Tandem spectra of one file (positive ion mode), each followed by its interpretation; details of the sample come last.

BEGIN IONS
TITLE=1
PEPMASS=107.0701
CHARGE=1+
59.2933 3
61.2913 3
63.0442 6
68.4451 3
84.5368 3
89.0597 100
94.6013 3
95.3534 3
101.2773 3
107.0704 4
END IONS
[M+H]+ of C4H10O3, probably Diethylene glycol, OCCOCCO. Observed at 21.9 min.
Structure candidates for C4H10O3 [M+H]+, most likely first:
- Diethylene glycol, OCCOCCO: 0.71
- none of these: 0.29
Fragment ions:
- 63.0442 C2H7O2+ (C2H4O lost)
- 89.0597 C4H9O2+ (H2O lost)
- 107.0704 precursor

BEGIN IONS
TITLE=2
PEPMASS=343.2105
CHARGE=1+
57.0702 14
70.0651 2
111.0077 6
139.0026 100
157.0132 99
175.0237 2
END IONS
Tentatively tributyl (Z)-prop-1-ene-1,2,3-tricarboxylate, CCCCOC(=O)C=C(CC(=O)OCCCC)C(=O)OCCCC or a related isomer (C18H30O6, [M+H]+). Observed at 21.8 min.
Fragment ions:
- 57.0702 C4H9+
- 111.0077 C5H3O3+
- 157.0132 C6H5O5+

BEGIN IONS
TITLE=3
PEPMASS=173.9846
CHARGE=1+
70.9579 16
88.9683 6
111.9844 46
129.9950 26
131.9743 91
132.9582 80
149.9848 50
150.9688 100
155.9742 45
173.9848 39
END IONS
Likely inorganic or metal-containing ion. Observed at 22.0 min.

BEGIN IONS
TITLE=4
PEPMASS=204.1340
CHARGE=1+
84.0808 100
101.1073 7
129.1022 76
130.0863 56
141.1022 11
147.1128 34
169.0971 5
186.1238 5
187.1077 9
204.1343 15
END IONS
Tentatively GK dipeptide, NCCCCC(NC(=O)CN)C(=O)O or a related isomer (C8H17N3O3, [M+H]+). Observed at 21.6 min.
Structure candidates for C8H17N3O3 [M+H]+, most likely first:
- GK dipeptide, NCCCCC(NC(=O)CN)C(=O)O: 0.51
- lysylglycine, NCCCCC(N)C(=O)NCC(=O)O: 0.10
- none of these: 0.39
Fragment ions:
- 84.0808 C5H10N+
- 101.1073 C5H13N2+
- 129.1022 C6H13N2O+ (C2H5NO2 lost)
- 130.0863 C6H12NO2+ (C2H6N2O lost)
- 141.1022 C7H13N2O+ (CH5NO2 lost)
- 147.1128 C6H15N2O2+ (C2H3NO lost)
- 169.0971 C8H13N2O2+ (H2O + NH3 lost)
- 186.1238 C8H16N3O2+ (H2O lost)
- 187.1077 C8H15N2O3+ (NH3 lost)
- 204.1343 precursor

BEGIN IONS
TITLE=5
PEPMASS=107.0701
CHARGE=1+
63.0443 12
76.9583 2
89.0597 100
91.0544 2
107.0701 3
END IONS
[M+H]+ of C4H10O3, probably Diethylene glycol, OCCOCCO. Observed at 21.7 min.
Structure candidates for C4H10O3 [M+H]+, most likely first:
- Diethylene glycol, OCCOCCO: 0.71
- none of these: 0.29
Fragment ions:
- 63.0443 C2H7O2+ (C2H4O lost)
- 89.0597 C4H9O2+ (H2O lost)
- 107.0701 precursor

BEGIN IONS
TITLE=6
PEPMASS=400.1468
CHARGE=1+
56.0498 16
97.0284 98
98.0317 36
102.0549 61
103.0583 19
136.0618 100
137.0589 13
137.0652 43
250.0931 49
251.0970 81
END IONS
The ion is C15H23N6O5S+. The selected precursor is its M+1 isotope peak. Observed at 22.0 min.

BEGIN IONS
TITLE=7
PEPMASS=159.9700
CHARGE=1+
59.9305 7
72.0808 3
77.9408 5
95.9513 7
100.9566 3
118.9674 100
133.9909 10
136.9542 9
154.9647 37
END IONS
Likely inorganic or metal-containing ion. Observed at 22.0 min.

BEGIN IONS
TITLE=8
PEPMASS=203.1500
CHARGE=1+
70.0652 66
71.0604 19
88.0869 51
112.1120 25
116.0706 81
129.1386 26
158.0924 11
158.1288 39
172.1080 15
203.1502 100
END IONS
[M+H]+ of C8H18N4O2; best candidate, uncertain: Symmetric dimethylarginine, CN=C(NC)NCCCC(N)C(=O)O. Observed at 22.0 min.
Structure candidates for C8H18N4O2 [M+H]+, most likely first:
- Symmetric dimethylarginine, CN=C(NC)NCCCC(N)C(=O)O: 0.52
- N,N-dimethylarginine, [H]N=C(NCCCC(N)C(=O)O)N(C)C: 0.12
- none of these: 0.36
Fragment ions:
- 70.0652 C4H8N+
- 71.0604 C3H7N2+
- 88.0869 C3H10N3+
- 112.1120 C7H14N+ (CH5N3O2 lost)
- 116.0706 C5H10NO2+ (C3H9N3 lost)
- 129.1386 C7H17N2+ (CH2N2O2 lost)
- 158.0924 C6H12N3O2+ (C2H7N lost)
- 158.1288 C7H16N3O+ (CH3NO lost)
- 172.1080 C7H14N3O2+ (CH5N lost)
- 203.1502 precursor

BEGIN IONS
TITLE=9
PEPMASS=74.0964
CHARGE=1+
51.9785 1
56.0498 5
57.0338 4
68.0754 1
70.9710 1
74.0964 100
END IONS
The ion is C4H12N+. A better scan would help confirm this. Observed at 22.0 min.

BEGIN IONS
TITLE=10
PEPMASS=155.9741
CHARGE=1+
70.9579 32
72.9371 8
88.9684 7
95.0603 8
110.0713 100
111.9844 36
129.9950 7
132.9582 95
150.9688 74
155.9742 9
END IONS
Likely inorganic or metal-containing ion. Observed at 22.0 min.

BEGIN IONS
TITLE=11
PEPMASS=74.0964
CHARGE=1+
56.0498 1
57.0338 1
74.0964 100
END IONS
The ion is C4H12N+. Observed at 21.7 min.

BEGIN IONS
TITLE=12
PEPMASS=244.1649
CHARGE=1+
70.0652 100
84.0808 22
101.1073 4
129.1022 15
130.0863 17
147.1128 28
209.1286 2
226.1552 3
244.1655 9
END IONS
Tentatively Lysylproline, NCCCCC(N)C(=O)N1CCCC1C(=O)O or a related isomer (C11H21N3O3, [M+H]+). Class: Carboxylic acids and derivatives. Observed at 22.0 min.
Structure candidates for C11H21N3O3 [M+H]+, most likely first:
- Lysylproline, NCCCCC(N)C(=O)N1CCCC1C(=O)O: 0.17
- prolyllysine, NCCCCC(NC(=O)C1CCCN1)C(=O)O: 0.14
- none of these: 0.69
Fragment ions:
- 70.0652 C4H8N+
- 84.0808 C5H10N+
- 101.1073 C5H13N2+
- 129.1022 C6H13N2O+
- 130.0863 C6H12NO2+
- 147.1128 C6H15N2O2+ (C5H7NO lost)
- 244.1655 precursor

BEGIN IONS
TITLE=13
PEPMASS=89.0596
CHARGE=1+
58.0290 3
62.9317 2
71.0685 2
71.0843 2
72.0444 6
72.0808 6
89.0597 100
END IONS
Ion formula probably C4H9O2+. Another ion of the same compound would help confirm this. Observed at 21.9 min.

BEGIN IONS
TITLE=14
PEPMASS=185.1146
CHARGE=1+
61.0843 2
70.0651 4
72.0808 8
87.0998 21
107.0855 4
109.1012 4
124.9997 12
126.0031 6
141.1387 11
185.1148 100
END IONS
Not annotated. Observed at 22.0 min.

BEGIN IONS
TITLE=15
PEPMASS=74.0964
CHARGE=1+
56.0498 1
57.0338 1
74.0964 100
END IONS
The ion is C4H12N+. Observed at 21.8 min.

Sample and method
Organism: Mus musculus
MS platform: Thermo Exactive Plus Orbitrap
Sample metadata: treatment: LPS; time: 9 h; material: bone marrow-derived macrophages; genotype: wild type; method: HILIC, positive mode; chromatography: HILIC; XBridge BEH Amide (150 x 2.1mm, 2.5um)
Dataset: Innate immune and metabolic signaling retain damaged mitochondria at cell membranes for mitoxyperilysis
